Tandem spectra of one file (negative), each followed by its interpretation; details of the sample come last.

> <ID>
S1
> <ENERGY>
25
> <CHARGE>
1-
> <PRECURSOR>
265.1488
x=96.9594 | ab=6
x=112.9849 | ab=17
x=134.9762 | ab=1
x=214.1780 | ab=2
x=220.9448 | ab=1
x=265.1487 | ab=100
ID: Ion formula C12H25O4S-; adduct and structure open. Elutes at 6.2 min.

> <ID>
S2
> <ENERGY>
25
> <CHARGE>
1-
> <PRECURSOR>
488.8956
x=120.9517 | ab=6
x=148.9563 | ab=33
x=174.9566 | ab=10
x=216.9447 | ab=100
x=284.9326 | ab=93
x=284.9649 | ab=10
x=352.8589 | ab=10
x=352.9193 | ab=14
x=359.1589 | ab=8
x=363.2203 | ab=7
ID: Reads as inorganic or metal-containing ion. Confidence 0.80. Elutes at 6.2 min.

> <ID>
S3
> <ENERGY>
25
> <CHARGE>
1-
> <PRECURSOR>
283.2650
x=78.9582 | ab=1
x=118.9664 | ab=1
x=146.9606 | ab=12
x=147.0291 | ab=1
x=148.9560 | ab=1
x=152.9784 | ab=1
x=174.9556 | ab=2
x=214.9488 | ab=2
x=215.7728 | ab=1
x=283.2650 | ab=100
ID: Ion formula probably C18H35O2-. Elutes at 6.2 min.

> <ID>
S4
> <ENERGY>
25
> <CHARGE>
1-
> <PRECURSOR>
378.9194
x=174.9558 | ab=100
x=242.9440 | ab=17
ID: Reads as inorganic or metal-containing ion. Confidence 0.80. Elutes at 6.3 min.

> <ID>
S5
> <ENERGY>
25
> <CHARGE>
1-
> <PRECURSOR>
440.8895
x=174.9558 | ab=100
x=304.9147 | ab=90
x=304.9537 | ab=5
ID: Reads as inorganic or metal-containing ion. Confidence 0.80. Elutes at 6.3 min.

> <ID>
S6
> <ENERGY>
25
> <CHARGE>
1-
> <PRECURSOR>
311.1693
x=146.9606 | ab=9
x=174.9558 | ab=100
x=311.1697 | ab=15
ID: Ion formula probably C17H27O3S-. The call may need more than this one scan. Much of the strong signal is not assigned to this ion. The spectrum may be mixed. Elutes at 6.3 min.

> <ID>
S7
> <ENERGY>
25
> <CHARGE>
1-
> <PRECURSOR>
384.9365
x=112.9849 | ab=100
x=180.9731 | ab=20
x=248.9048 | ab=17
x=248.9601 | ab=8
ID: Reads as inorganic or metal-containing ion. Confidence 0.80. Elutes at 6.3 min.

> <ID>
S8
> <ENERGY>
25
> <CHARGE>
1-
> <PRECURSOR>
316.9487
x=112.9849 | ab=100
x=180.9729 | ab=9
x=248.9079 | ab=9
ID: Reads as inorganic or metal-containing ion. Confidence 0.80. Elutes at 6.3 min.

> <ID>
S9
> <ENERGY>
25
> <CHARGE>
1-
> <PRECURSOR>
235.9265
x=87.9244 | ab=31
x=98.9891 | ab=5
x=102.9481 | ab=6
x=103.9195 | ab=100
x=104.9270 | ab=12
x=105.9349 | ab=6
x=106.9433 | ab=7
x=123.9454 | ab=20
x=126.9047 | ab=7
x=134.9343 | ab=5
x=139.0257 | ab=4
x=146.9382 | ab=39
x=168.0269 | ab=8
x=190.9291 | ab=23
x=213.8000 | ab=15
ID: Reads as inorganic or metal-containing ion. Confidence 0.80. Elutes at 6.3 min.

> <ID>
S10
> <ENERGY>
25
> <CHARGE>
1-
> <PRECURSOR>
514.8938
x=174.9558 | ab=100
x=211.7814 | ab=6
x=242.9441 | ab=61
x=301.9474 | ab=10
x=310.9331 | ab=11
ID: Reads as inorganic or metal-containing ion. Confidence 0.80. Elutes at 6.3 min.

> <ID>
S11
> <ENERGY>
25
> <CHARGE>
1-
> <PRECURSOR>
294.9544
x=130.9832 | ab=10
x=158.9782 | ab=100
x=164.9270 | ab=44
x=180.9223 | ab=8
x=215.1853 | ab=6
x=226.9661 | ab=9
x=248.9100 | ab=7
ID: Reads as inorganic or metal-containing ion. Confidence 0.80. Elutes at 6.3 min.

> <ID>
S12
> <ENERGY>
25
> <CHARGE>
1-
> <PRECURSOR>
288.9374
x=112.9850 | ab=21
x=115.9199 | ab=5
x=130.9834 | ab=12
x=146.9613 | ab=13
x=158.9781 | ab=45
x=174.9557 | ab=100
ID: Reads as inorganic or metal-containing ion. Confidence 0.80. Elutes at 6.3 min.

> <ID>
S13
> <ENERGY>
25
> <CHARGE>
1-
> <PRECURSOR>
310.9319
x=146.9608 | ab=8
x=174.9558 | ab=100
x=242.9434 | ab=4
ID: Reads as inorganic or metal-containing ion. Confidence 0.80. Elutes at 6.4 min.

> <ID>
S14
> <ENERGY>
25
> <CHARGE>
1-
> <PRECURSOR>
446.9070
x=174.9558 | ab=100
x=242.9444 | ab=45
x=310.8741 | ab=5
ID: Reads as inorganic or metal-containing ion. Confidence 0.80. Elutes at 6.4 min.

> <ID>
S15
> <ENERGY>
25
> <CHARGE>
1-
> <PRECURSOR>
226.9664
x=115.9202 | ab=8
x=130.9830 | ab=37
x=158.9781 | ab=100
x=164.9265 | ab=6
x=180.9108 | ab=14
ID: Reads as inorganic or metal-containing ion. Confidence 0.80. Elutes at 6.4 min.

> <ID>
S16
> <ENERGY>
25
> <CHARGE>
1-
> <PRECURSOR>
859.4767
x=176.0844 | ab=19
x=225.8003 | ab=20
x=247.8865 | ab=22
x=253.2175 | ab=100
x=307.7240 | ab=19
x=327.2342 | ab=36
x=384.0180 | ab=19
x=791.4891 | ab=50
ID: Ion formula probably C45H73NaO12P-. Another ion of the same compound would help confirm this. Confidence 0.51. Elutes at 6.4 min.
Peak formulas, by exact mass: 176.0844 C11H12O2-• | 253.2175 C16H29O2- | 327.2342 C22H31O2- | 791.4891 C44H72O10P- (loss of CHNaO2)

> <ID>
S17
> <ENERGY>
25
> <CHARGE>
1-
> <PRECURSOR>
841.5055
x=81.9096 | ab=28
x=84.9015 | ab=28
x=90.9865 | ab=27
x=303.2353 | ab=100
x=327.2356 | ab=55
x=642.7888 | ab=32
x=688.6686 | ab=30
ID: Ion formula C48H74O10P-; adduct and structure open. This scan alone may not settle the call. Elutes at 6.4 min.

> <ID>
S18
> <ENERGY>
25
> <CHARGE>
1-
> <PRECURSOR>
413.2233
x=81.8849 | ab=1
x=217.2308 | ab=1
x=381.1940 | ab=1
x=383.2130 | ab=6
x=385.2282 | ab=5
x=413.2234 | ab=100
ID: Losses from the precursor: CO to 385.2282, CH2O to 383.2130. Formula: undetermined. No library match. Elutes at 6.4 min.

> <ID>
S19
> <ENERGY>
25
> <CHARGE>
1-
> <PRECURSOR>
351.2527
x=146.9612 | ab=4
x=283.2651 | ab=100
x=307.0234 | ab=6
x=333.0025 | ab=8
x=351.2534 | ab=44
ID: Ion formula probably C19H36NaO4-. Another ion of the same compound would help confirm this. Confidence 0.89. Elutes at 6.4 min.
Peak formulas, by exact mass: 283.2651 C18H35O2- (loss of CHNaO2) | 351.2534 precursor

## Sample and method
Organism: Homo sapiens
Mass spectrometer: ABI Sciex 6600 TripleTOF
Genotype: wild type
Material: Cultured cells
Strain: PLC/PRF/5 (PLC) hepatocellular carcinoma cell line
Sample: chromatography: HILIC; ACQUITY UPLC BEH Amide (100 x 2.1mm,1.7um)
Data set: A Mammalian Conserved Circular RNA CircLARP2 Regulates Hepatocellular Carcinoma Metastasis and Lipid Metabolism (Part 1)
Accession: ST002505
